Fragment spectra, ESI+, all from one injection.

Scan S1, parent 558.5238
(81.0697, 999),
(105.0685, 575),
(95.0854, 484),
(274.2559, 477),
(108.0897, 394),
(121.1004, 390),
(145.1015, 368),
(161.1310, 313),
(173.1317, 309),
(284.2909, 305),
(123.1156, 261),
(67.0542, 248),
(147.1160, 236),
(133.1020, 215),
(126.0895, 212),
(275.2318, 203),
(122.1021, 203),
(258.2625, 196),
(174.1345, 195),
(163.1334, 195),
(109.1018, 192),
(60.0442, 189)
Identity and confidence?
Tentative composition C37H68NO2+. A better scan would help confirm this. Observed at 704 s.

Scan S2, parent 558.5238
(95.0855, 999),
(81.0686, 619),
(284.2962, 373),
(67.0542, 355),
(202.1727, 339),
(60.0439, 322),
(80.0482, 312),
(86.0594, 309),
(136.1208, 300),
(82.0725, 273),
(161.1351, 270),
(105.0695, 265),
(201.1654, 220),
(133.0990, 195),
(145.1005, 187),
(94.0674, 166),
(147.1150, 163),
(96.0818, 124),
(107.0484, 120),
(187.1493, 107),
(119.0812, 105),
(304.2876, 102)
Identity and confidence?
Tentative composition C37H68NO2+. Observed at 702 s.

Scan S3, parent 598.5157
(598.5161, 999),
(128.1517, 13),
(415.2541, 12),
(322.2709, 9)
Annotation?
Tentative composition C37H69NNaO3+. This ion alone may not settle the call. Observed at 703 s.

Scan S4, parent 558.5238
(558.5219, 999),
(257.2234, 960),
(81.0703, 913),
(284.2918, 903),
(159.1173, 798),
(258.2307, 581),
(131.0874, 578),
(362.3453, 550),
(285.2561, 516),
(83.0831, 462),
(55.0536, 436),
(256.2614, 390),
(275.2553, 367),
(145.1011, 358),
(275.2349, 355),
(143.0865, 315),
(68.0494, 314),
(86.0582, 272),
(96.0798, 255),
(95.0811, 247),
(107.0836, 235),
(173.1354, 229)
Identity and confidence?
Tentative composition C37H68NO2+. A better scan would help confirm this. Observed at 702 s.

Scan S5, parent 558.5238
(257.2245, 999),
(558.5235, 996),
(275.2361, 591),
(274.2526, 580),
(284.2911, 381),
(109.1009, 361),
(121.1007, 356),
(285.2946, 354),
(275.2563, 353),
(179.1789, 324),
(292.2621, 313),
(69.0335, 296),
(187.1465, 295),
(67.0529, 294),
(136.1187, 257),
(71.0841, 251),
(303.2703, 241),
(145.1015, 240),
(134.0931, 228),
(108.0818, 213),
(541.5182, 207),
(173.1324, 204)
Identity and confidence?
Tentative composition C37H68NO2+. A better scan would help confirm this. Observed at 704 s.

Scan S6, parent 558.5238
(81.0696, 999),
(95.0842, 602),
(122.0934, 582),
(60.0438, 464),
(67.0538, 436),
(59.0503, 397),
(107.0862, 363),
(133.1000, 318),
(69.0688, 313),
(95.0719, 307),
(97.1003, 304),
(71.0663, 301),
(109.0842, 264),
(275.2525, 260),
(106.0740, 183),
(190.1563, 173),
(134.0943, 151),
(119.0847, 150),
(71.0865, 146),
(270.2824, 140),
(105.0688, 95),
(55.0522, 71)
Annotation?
Tentative composition C37H68NO2+. A better scan would help confirm this. Observed at 702 s.

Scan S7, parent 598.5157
(598.5150, 999) (C37H69NNaO3+ (precursor)),
(221.1376, 60),
(417.2532, 34),
(89.0594, 29),
(583.5228, 29),
(177.1133, 28),
(239.1510, 24) (C13H21NO3+•),
(465.1013, 15)
Best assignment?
Tentative composition C37H69NNaO3+. This ion alone may not settle the call. Estimated probability 0.70. Observed at 701 s.

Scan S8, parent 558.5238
(81.0693, 999) (C6H9+),
(95.0848, 558) (C7H11+),
(55.0540, 542) (C4H7+),
(91.0544, 503) (C7H7+),
(67.0539, 451) (C5H7+),
(57.0710, 297),
(82.0645, 294) (C5H8N+),
(79.0534, 294) (C6H7+),
(105.0686, 204),
(131.0845, 185) (C10H11+),
(93.0692, 158) (C7H9+),
(107.0861, 154) (C8H11+),
(56.0499, 153) (C3H6N+),
(60.0437, 131) (C2H6NO+),
(145.1003, 123) (C11H13+),
(77.0395, 112) (C6H5+),
(119.0860, 109) (C9H11+),
(133.1002, 107) (C10H13+),
(110.0954, 100) (C7H12N+),
(147.1057, 87),
(218.1891, 87) (C15H24N+),
(159.1184, 85)
What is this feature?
Tentative composition C37H68NO2+. A better scan would help confirm this. Estimated probability 0.82. Observed at 704 s.

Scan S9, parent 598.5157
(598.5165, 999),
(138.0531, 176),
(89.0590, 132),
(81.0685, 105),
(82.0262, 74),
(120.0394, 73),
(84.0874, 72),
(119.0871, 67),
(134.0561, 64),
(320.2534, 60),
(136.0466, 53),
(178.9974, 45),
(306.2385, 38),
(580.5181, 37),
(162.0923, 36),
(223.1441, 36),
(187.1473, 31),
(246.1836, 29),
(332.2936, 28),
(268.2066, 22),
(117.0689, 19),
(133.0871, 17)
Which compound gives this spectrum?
Small ions: 117.0689 C9H9+, 89.0590 C4H9O2+. Formula: undetermined. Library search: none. Observed at 704 s.

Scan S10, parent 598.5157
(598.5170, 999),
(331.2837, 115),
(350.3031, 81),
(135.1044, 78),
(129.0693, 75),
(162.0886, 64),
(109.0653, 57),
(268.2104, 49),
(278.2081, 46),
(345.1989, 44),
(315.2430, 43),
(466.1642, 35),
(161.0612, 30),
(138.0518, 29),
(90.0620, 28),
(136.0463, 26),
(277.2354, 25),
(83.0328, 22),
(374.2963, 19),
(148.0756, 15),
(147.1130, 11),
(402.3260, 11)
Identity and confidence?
Small ions: 129.0693 C10H9+, 109.0653 C7H9O+. Formula: undetermined. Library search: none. Observed at 705 s.

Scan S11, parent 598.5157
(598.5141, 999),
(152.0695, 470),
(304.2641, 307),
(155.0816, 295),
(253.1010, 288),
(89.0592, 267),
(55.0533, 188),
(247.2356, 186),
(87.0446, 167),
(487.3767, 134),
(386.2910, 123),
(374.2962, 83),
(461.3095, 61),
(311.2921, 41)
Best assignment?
Tentative composition C37H69NNaO3+. This ion alone may not settle the call. Observed at 702 s.

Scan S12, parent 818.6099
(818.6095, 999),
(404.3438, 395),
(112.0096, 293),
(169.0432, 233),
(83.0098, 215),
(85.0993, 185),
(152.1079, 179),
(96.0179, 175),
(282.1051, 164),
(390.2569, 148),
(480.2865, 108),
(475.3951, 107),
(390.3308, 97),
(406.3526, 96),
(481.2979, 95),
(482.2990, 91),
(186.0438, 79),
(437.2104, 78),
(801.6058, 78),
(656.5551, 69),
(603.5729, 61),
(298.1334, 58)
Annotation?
Tentative composition C48H85NO7P+. A better scan would help confirm this. Observed at 705 s.

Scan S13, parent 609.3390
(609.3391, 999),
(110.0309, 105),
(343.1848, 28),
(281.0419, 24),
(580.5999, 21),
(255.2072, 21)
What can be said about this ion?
Tentative composition C34H50NaO8+. A better scan would help confirm this. Observed at 703 s.

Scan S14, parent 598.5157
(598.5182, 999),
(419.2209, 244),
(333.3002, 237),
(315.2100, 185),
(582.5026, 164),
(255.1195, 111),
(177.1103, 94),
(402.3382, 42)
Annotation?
Tentative composition C37H69NNaO3+. This ion alone may not settle the call. Observed at 701 s.

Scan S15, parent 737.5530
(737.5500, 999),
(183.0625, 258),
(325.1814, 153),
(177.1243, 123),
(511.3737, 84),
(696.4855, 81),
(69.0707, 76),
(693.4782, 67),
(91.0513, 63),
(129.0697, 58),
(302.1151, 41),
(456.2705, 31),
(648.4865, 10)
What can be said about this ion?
Small ions: 129.0697 C10H9+, 69.0707 C5H9+. Formula: undetermined. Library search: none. Observed at 702 s.

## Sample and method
Organism: Tunicata
Acquired on: 6545 Q-TOF LC/MS
Preparation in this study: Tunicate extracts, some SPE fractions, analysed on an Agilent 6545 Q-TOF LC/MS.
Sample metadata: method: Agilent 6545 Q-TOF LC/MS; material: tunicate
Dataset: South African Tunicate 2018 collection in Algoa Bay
